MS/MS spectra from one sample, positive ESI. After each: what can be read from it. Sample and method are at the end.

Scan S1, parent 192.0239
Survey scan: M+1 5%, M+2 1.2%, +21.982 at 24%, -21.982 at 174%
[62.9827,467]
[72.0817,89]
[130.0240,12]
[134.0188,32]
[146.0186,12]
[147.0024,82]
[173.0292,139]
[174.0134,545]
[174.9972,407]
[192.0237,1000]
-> Neutral losses: NH3 to 174.9972, H2O to 174.0134, CH3NO to 147.0024, C5H7NO3 to 62.9827. Observed at 1.2 min. Collision energy 30.

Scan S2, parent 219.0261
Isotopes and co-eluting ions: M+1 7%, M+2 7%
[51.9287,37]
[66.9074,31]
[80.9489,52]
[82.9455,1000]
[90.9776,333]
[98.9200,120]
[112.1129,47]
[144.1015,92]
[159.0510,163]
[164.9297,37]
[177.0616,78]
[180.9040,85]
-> Reads as inorganic or metal-containing ion. This scan alone may not settle the call. (p = 0.78). Observed at 1.2 min. Collision energy 30.

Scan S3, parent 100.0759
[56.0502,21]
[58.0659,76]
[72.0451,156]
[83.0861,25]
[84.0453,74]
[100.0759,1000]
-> Tentative composition C5H10NO+. (p = 0.89). Observed at 1.2 min. Collision energy 30.
Peaks:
- 100.0759 = C5H10NO+ precursor
- 84.0453 = C4H6NO+ loss of CH4
- 72.0451 = C3H6NO+ loss of C2H4
- 58.0659 = C3H8N+ loss of C2H2O
- 56.0502 = C3H6N+ loss of C2H4O

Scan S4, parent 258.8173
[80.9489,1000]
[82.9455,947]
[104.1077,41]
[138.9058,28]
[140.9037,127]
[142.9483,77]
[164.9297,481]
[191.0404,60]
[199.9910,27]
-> Reads as inorganic or metal-containing ion. (p = 0.80). Observed at 1.2 min. Collision energy 30.

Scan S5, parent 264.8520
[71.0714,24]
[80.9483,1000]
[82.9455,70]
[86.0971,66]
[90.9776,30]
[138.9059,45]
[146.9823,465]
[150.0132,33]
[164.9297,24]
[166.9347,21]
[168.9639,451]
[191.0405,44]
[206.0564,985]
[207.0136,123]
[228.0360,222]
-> Reads as inorganic or metal-containing ion. (p = 0.80). Observed at 1.2 min. Collision energy 30.

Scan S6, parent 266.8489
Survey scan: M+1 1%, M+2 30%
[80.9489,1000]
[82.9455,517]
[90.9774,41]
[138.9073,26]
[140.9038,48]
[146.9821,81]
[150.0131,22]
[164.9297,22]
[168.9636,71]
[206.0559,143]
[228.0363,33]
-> Reads as inorganic or metal-containing ion. (p = 0.80). Observed at 1.2 min. Collision energy 30.

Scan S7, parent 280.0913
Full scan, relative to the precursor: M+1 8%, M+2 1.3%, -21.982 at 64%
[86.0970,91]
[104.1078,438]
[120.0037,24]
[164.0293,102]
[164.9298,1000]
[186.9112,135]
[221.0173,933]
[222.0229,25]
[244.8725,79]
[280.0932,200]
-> Composition C8H20NNaO6P+; not identified further. Observed at 1.2 min. Collision energy 30.

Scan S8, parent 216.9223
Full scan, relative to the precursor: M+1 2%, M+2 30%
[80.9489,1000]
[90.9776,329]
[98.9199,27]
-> Reads as inorganic or metal-containing ion. (p = 0.80). Observed at 1.2 min. Collision energy 30.

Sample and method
Species: Homo sapiens
MS platform: Agilent 6545 QTOF
Material: breast cancer cells
Extract: 80% methanol
Strain: MDA-MB-231
Genotype: KDM2B knockdown (shKDM2B)
Sample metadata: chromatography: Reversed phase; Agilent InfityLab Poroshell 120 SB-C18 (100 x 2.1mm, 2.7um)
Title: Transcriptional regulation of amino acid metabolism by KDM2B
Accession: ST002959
